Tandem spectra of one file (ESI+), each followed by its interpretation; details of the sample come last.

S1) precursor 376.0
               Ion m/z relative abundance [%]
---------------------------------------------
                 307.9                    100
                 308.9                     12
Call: Best ion formula, uncertain: C15H17Cl3N3O2+. RT 404 s. Energy setting: 35.

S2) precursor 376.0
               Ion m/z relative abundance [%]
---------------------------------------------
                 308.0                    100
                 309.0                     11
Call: Likely inorganic or metal-containing ion. This scan alone may not settle the call. RT 401 s. Energy setting: 35.

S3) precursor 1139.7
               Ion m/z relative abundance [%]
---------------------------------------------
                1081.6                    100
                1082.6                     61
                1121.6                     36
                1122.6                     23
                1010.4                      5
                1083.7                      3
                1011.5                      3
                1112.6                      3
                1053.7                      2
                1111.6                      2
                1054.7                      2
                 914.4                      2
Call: Tentatively Aureobasidin A, CCC(C)C1NC(=O)C2CCCN2C(=O)C(Cc2ccccc2)N(C)C(=O)C(Cc2ccccc2)NC(=O)C(C(C)C)N(C)C(=O)C(C(C)CC)OC(=O)C(C(C)(C)O)N(C)C(=O)C(CC(C)C)NC(=O)C(C(C)C)N(C)C1=O or a related isomer (C60H92N8O11, [M+K]+). This ion alone may not settle the call. RT 209 s. Energy setting: 35.

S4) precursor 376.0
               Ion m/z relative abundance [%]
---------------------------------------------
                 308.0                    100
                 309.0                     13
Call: Likely inorganic or metal-containing ion. This scan alone may not settle the call. RT 398 s. Energy setting: 35.

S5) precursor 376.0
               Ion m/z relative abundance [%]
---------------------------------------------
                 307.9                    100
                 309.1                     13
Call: Likely inorganic or metal-containing ion. This scan alone may not settle the call. RT 403 s. Energy setting: 35.

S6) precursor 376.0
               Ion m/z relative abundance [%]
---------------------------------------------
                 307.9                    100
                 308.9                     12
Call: Likely inorganic or metal-containing ion. This scan alone may not settle the call. RT 400 s. Energy setting: 35.

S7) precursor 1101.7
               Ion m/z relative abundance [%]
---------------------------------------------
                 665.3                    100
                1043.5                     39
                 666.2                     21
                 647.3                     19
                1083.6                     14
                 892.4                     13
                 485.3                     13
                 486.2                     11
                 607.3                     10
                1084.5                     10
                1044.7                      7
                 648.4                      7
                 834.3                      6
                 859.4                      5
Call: Tentatively Aureobasidin A, CCC(C)C1NC(=O)C2CCCN2C(=O)C(Cc2ccccc2)N(C)C(=O)C(Cc2ccccc2)NC(=O)C(C(C)C)N(C)C(=O)C(C(C)CC)OC(=O)C(C(C)(C)O)N(C)C(=O)C(CC(C)C)NC(=O)C(C(C)C)N(C)C1=O or a related isomer (C60H92N8O11, [M+H]+). This scan alone may not settle the call. RT 602 s. Energy setting: 35.
Possible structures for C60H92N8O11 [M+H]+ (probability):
- Aureobasidin A, CCC(C)C1NC(=O)C2CCCN2C(=O)C(Cc2ccccc2)N(C)C(=O)C(Cc2ccccc2)NC(=O)C(C(C)C)N(C)C(=O)C(C(C)CC)OC(=O)C(C(C)(C)O)N(C)C(=O)C(CC(C)C)NC(=O)C(C(C)C)N(C)C1=O, p=0.52
- CCC(C)C1OC(=O)C(C(C)(C)O)N(C)C(=O)C(CC(C)C)NC(=O)C(C(C)C)N(C)C(=O)C(CC(C)C)NC(=O)C2CCCN2C(=O)C(Cc2ccccc2)N(C)C(=O)C(Cc2ccccc2)NC(=O)C(C(C)C)N(C)C1=O, p=0.04
- other, p=0.44

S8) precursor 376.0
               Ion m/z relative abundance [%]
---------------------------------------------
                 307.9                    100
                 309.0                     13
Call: Likely inorganic or metal-containing ion. This scan alone may not settle the call. RT 396 s. Energy setting: 35.

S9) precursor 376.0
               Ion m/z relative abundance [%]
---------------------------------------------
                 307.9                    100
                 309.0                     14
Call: Likely inorganic or metal-containing ion. This scan alone may not settle the call. RT 393 s. Energy setting: 35.

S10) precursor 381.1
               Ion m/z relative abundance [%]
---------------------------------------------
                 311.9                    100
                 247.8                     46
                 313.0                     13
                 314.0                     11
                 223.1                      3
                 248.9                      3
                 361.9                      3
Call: Likely inorganic or metal-containing ion. RT 321 s. Energy setting: 35.

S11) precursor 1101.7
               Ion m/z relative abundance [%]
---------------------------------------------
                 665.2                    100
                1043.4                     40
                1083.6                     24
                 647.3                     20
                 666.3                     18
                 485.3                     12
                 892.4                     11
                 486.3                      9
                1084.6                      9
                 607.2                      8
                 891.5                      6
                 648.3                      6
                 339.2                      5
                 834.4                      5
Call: Tentatively Aureobasidin A, CCC(C)C1NC(=O)C2CCCN2C(=O)C(Cc2ccccc2)N(C)C(=O)C(Cc2ccccc2)NC(=O)C(C(C)C)N(C)C(=O)C(C(C)CC)OC(=O)C(C(C)(C)O)N(C)C(=O)C(CC(C)C)NC(=O)C(C(C)C)N(C)C1=O or a related isomer (C60H92N8O11, [M+H]+). This scan alone may not settle the call. RT 225 s. Energy setting: 35.
Possible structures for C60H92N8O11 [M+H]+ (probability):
- Aureobasidin A, CCC(C)C1NC(=O)C2CCCN2C(=O)C(Cc2ccccc2)N(C)C(=O)C(Cc2ccccc2)NC(=O)C(C(C)C)N(C)C(=O)C(C(C)CC)OC(=O)C(C(C)(C)O)N(C)C(=O)C(CC(C)C)NC(=O)C(C(C)C)N(C)C1=O, p=0.52
- CCC(C)C1OC(=O)C(C(C)(C)O)N(C)C(=O)C(CC(C)C)NC(=O)C(C(C)C)N(C)C(=O)C(CC(C)C)NC(=O)C2CCCN2C(=O)C(Cc2ccccc2)N(C)C(=O)C(Cc2ccccc2)NC(=O)C(C(C)C)N(C)C1=O, p=0.09
- CCC(C)C1NC(=O)C2CCCN2C(=O)C(Cc2ccccc2)N(C)C(=O)C(Cc2ccccc2)NC(=O)C(C(C)C)N(C)C(=O)C(C(C)CC)OC(=O)C(C(O)CC)N(C)C(=O)C(CC(C)C)NC(=O)C(C(C)C)N(C)C1=O, p=0.04
- CCC(C)C1N=C(O)C2CCCN2C(=O)C(C(O)c2ccccc2)N(C)C(=O)C(Cc2ccccc2)N=C(O)C(C(C)C)N(C)C(=O)C(C(C)CC)OC(=O)C(C(C)C)N(C)C(=O)C(CC(C)C)N=C(O)C(C(C)C)N(C)C1=O, p=0.04
- CCC(C)C1NC(=O)C2CCCN2C(=O)C(Cc2ccccc2)N(C)C(=O)C(Cc2ccccc2)NC(=O)C(C(C)C)N(C)C(=O)C(C(C)CC)OC(=O)C(C(C)(C)O)N(C)C(=O)C(C(C)CC)NC(=O)C(C(C)C)N(C)C1=O, p=0.03
- other, p=0.28

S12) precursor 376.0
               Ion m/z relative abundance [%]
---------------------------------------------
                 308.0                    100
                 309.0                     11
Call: Likely inorganic or metal-containing ion. This scan alone may not settle the call. RT 402 s. Energy setting: 35.

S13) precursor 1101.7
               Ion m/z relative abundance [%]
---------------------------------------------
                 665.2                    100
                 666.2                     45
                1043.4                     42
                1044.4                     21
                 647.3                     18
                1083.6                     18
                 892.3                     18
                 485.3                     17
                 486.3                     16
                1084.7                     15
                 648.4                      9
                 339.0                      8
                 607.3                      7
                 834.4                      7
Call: Tentatively Aureobasidin A, CCC(C)C1NC(=O)C2CCCN2C(=O)C(Cc2ccccc2)N(C)C(=O)C(Cc2ccccc2)NC(=O)C(C(C)C)N(C)C(=O)C(C(C)CC)OC(=O)C(C(C)(C)O)N(C)C(=O)C(CC(C)C)NC(=O)C(C(C)C)N(C)C1=O or a related isomer (C60H92N8O11, [M+H]+). This scan alone may not settle the call. RT 267 s. Energy setting: 35.
Possible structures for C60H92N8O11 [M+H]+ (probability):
- Aureobasidin A, CCC(C)C1NC(=O)C2CCCN2C(=O)C(Cc2ccccc2)N(C)C(=O)C(Cc2ccccc2)NC(=O)C(C(C)C)N(C)C(=O)C(C(C)CC)OC(=O)C(C(C)(C)O)N(C)C(=O)C(CC(C)C)NC(=O)C(C(C)C)N(C)C1=O, p=0.52
- CCC(C)C1OC(=O)C(C(C)(C)O)N(C)C(=O)C(CC(C)C)NC(=O)C(C(C)C)N(C)C(=O)C(CC(C)C)NC(=O)C2CCCN2C(=O)C(Cc2ccccc2)N(C)C(=O)C(Cc2ccccc2)NC(=O)C(C(C)C)N(C)C1=O, p=0.04
- CCC(C)C1N=C(O)C2CCCN2C(=O)C(C(O)c2ccccc2)N(C)C(=O)C(Cc2ccccc2)N=C(O)C(C(C)C)N(C)C(=O)C(C(C)CC)OC(=O)C(C(C)C)N(C)C(=O)C(CC(C)C)N=C(O)C(C(C)C)N(C)C1=O, p=0.04
- other, p=0.40

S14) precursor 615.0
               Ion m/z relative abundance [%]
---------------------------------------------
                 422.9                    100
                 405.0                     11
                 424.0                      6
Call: Likely inorganic or metal-containing ion. RT 643 s. Energy setting: 35.

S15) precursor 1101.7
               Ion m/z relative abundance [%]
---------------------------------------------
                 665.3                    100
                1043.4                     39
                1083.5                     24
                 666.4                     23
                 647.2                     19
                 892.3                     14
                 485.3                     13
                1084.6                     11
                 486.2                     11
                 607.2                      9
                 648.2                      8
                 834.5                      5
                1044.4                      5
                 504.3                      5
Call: Tentatively Aureobasidin A, CCC(C)C1NC(=O)C2CCCN2C(=O)C(Cc2ccccc2)N(C)C(=O)C(Cc2ccccc2)NC(=O)C(C(C)C)N(C)C(=O)C(C(C)CC)OC(=O)C(C(C)(C)O)N(C)C(=O)C(CC(C)C)NC(=O)C(C(C)C)N(C)C1=O or a related isomer (C60H92N8O11, [M+H]+). This scan alone may not settle the call. RT 82 s. Energy setting: 35.
Possible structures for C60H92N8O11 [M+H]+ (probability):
- Aureobasidin A, CCC(C)C1NC(=O)C2CCCN2C(=O)C(Cc2ccccc2)N(C)C(=O)C(Cc2ccccc2)NC(=O)C(C(C)C)N(C)C(=O)C(C(C)CC)OC(=O)C(C(C)(C)O)N(C)C(=O)C(CC(C)C)NC(=O)C(C(C)C)N(C)C1=O, p=0.52
- CCC(C)C1OC(=O)C(C(C)(C)O)N(C)C(=O)C(CC(C)C)NC(=O)C(C(C)C)N(C)C(=O)C(CC(C)C)NC(=O)C2CCCN2C(=O)C(Cc2ccccc2)N(C)C(=O)C(Cc2ccccc2)NC(=O)C(C(C)C)N(C)C1=O, p=0.09
- CCC(C)C1NC(=O)C2CCCN2C(=O)C(Cc2ccccc2)N(C)C(=O)C(Cc2ccccc2)NC(=O)C(C(C)C)N(C)C(=O)C(C(C)CC)OC(=O)C(C(C)CO)N(C)C(=O)C(CC(C)C)NC(=O)C(C(C)C)N(C)C1=O, p=0.05
- CCC(C)C1NC(=O)C2CCCN2C(=O)C(Cc2ccccc2)N(C)C(=O)C(Cc2ccccc2)NC(=O)C(C(C)C)N(C)C(=O)C(C(C)CC)OC(=O)C(C(O)CC)N(C)C(=O)C(CC(C)C)NC(=O)C(C(C)C)N(C)C1=O, p=0.04
- other, p=0.30

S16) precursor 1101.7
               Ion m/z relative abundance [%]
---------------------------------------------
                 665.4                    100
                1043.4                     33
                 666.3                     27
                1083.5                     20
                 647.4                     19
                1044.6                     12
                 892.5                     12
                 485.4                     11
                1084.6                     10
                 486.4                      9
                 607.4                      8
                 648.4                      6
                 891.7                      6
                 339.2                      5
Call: Tentatively Aureobasidin A, CCC(C)C1NC(=O)C2CCCN2C(=O)C(Cc2ccccc2)N(C)C(=O)C(Cc2ccccc2)NC(=O)C(C(C)C)N(C)C(=O)C(C(C)CC)OC(=O)C(C(C)(C)O)N(C)C(=O)C(CC(C)C)NC(=O)C(C(C)C)N(C)C1=O or a related isomer (C60H92N8O11, [M+H]+). This scan alone may not settle the call. RT 144 s. Energy setting: 35.
Possible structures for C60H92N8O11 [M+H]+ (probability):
- Aureobasidin A, CCC(C)C1NC(=O)C2CCCN2C(=O)C(Cc2ccccc2)N(C)C(=O)C(Cc2ccccc2)NC(=O)C(C(C)C)N(C)C(=O)C(C(C)CC)OC(=O)C(C(C)(C)O)N(C)C(=O)C(CC(C)C)NC(=O)C(C(C)C)N(C)C1=O, p=0.52
- other, p=0.48

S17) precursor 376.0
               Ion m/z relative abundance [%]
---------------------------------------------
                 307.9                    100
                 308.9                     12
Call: Likely inorganic or metal-containing ion. This scan alone may not settle the call. RT 395 s. Energy setting: 35.

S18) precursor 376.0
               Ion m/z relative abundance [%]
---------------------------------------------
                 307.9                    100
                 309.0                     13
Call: Likely inorganic or metal-containing ion. This scan alone may not settle the call. RT 382 s. Energy setting: 35.

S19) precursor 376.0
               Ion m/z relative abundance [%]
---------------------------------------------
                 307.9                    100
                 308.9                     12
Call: Likely inorganic or metal-containing ion. This scan alone may not settle the call. RT 399 s. Energy setting: 35.

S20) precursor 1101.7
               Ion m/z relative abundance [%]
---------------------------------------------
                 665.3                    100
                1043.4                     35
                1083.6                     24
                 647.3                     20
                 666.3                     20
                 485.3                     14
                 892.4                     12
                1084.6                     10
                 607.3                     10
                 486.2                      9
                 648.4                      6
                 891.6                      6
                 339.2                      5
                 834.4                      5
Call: Tentatively Aureobasidin A, CCC(C)C1NC(=O)C2CCCN2C(=O)C(Cc2ccccc2)N(C)C(=O)C(Cc2ccccc2)NC(=O)C(C(C)C)N(C)C(=O)C(C(C)CC)OC(=O)C(C(C)(C)O)N(C)C(=O)C(CC(C)C)NC(=O)C(C(C)C)N(C)C1=O or a related isomer (C60H92N8O11, [M+H]+). This scan alone may not settle the call. RT 104 s. Energy setting: 35.
Possible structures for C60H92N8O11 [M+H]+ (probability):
- Aureobasidin A, CCC(C)C1NC(=O)C2CCCN2C(=O)C(Cc2ccccc2)N(C)C(=O)C(Cc2ccccc2)NC(=O)C(C(C)C)N(C)C(=O)C(C(C)CC)OC(=O)C(C(C)(C)O)N(C)C(=O)C(CC(C)C)NC(=O)C(C(C)C)N(C)C1=O, p=0.58
- other, p=0.42

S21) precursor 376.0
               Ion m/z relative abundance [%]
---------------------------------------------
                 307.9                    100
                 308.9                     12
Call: Likely inorganic or metal-containing ion. This scan alone may not settle the call. RT 381 s. Energy setting: 35.

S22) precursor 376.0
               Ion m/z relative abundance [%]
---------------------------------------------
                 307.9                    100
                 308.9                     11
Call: Likely inorganic or metal-containing ion. This scan alone may not settle the call. RT 400 s. Energy setting: 35.

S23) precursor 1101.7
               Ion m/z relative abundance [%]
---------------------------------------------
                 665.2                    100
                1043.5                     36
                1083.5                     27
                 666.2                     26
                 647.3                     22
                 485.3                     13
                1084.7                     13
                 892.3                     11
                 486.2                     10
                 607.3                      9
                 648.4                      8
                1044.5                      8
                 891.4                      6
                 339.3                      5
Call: Tentatively Aureobasidin A, CCC(C)C1NC(=O)C2CCCN2C(=O)C(Cc2ccccc2)N(C)C(=O)C(Cc2ccccc2)NC(=O)C(C(C)C)N(C)C(=O)C(C(C)CC)OC(=O)C(C(C)(C)O)N(C)C(=O)C(CC(C)C)NC(=O)C(C(C)C)N(C)C1=O or a related isomer (C60H92N8O11, [M+H]+). This scan alone may not settle the call. RT 57 s. Energy setting: 35.
Possible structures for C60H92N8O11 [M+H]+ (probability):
- Aureobasidin A, CCC(C)C1NC(=O)C2CCCN2C(=O)C(Cc2ccccc2)N(C)C(=O)C(Cc2ccccc2)NC(=O)C(C(C)C)N(C)C(=O)C(C(C)CC)OC(=O)C(C(C)(C)O)N(C)C(=O)C(CC(C)C)NC(=O)C(C(C)C)N(C)C1=O, p=0.52
- CCC(C)C1OC(=O)C(C(C)(C)O)N(C)C(=O)C(CC(C)C)NC(=O)C(C(C)C)N(C)C(=O)C(CC(C)C)NC(=O)C2CCCN2C(=O)C(Cc2ccccc2)N(C)C(=O)C(Cc2ccccc2)NC(=O)C(C(C)C)N(C)C1=O, p=0.03
- other, p=0.45

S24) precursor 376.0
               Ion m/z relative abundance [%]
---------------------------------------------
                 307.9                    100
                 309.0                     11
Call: Best ion formula, uncertain: C15H17Cl3N3O2+. RT 411 s. Energy setting: 35.

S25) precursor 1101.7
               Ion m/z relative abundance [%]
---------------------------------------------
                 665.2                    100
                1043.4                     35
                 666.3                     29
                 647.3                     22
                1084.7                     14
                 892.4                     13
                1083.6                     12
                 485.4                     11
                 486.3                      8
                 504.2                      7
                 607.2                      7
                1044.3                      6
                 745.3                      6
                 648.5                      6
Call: Tentatively Aureobasidin A, CCC(C)C1NC(=O)C2CCCN2C(=O)C(Cc2ccccc2)N(C)C(=O)C(Cc2ccccc2)NC(=O)C(C(C)C)N(C)C(=O)C(C(C)CC)OC(=O)C(C(C)(C)O)N(C)C(=O)C(CC(C)C)NC(=O)C(C(C)C)N(C)C1=O or a related isomer (C60H92N8O11, [M+H]+). Class: Peptidomimetics. This scan alone may not settle the call. RT 183 s. Energy setting: 35.
Possible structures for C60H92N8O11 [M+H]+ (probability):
- Aureobasidin A, CCC(C)C1NC(=O)C2CCCN2C(=O)C(Cc2ccccc2)N(C)C(=O)C(Cc2ccccc2)NC(=O)C(C(C)C)N(C)C(=O)C(C(C)CC)OC(=O)C(C(C)(C)O)N(C)C(=O)C(CC(C)C)NC(=O)C(C(C)C)N(C)C1=O, p=0.52
- CCC(C)C1OC(=O)C(C(C)(C)O)N(C)C(=O)C(CC(C)C)NC(=O)C(C(C)C)N(C)C(=O)C(CC(C)C)NC(=O)C2CCCN2C(=O)C(Cc2ccccc2)N(C)C(=O)C(Cc2ccccc2)NC(=O)C(C(C)C)N(C)C1=O, p=0.10
- CCC(C)C1N=C(O)C2CCCN2C(=O)C(C(O)c2ccccc2)N(C)C(=O)C(Cc2ccccc2)N=C(O)C(C(C)C)N(C)C(=O)C(C(C)CC)OC(=O)C(C(C)C)N(C)C(=O)C(CC(C)C)N=C(O)C(C(C)C)N(C)C1=O, p=0.04
- CCC(C)C1NC(=O)C2CCCN2C(=O)C(Cc2ccccc2)N(C)C(=O)C(Cc2ccccc2)NC(=O)C(C(C)C)N(C)C(=O)C(C(C)CC)OC(=O)C(C(O)CC)N(C)C(=O)C(CC(C)C)NC(=O)C(C(C)C)N(C)C1=O, p=0.04
- other, p=0.30

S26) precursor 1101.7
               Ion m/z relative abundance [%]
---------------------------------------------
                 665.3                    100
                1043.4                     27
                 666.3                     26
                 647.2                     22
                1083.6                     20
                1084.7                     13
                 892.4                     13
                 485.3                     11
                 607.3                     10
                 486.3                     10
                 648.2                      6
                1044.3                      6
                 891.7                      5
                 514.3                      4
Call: Tentatively Aureobasidin A, CCC(C)C1NC(=O)C2CCCN2C(=O)C(Cc2ccccc2)N(C)C(=O)C(Cc2ccccc2)NC(=O)C(C(C)C)N(C)C(=O)C(C(C)CC)OC(=O)C(C(C)(C)O)N(C)C(=O)C(CC(C)C)NC(=O)C(C(C)C)N(C)C1=O or a related isomer (C60H92N8O11, [M+H]+). This scan alone may not settle the call. RT 734 s. Energy setting: 35.
Possible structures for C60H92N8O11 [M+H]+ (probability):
- Aureobasidin A, CCC(C)C1NC(=O)C2CCCN2C(=O)C(Cc2ccccc2)N(C)C(=O)C(Cc2ccccc2)NC(=O)C(C(C)C)N(C)C(=O)C(C(C)CC)OC(=O)C(C(C)(C)O)N(C)C(=O)C(CC(C)C)NC(=O)C(C(C)C)N(C)C1=O, p=0.52
- CCC(C)C1OC(=O)C(C(C)(C)O)N(C)C(=O)C(CC(C)C)NC(=O)C(C(C)C)N(C)C(=O)C(CC(C)C)NC(=O)C2CCCN2C(=O)C(Cc2ccccc2)N(C)C(=O)C(Cc2ccccc2)NC(=O)C(C(C)C)N(C)C1=O, p=0.06
- CCC(C)C1NC(=O)C2CCCN2C(=O)C(Cc2ccccc2)N(C)C(=O)C(Cc2ccccc2)NC(=O)C(C(C)C)N(C)C(=O)C(C(C)CC)OC(=O)C(C(C)CO)N(C)C(=O)C(CC(C)C)NC(=O)C(C(C)C)N(C)C1=O, p=0.03
- CCC(C)C1NC(=O)C2CCCN2C(=O)C(Cc2ccccc2)N(C)C(=O)C(Cc2ccccc2)NC(=O)C(C(C)C)N(C)C(=O)C(C(C)CC)OC(=O)C(C(O)CC)N(C)C(=O)C(CC(C)C)NC(=O)C(C(C)C)N(C)C1=O, p=0.03
- other, p=0.36

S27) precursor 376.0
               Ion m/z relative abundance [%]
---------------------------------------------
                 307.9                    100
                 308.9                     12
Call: Likely inorganic or metal-containing ion. This scan alone may not settle the call. RT 394 s. Energy setting: 35.

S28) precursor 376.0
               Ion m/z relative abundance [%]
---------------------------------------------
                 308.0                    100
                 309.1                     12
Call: Likely inorganic or metal-containing ion. This scan alone may not settle the call. RT 397 s. Energy setting: 35.

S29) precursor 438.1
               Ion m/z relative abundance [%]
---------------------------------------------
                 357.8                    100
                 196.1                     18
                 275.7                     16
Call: Likely inorganic or metal-containing ion. This scan alone may not settle the call. RT 573 s. Energy setting: 35.

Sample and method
Listed for the study as a whole: Arabidopsis thaliana, blank sample
Instrument: LTQ-FT (Thermo Fisher Scientific)
Sample: genotype: wild-type; tissue: leaf; organism: Arabidopsis thaliana; ecotype: Col-0
Study: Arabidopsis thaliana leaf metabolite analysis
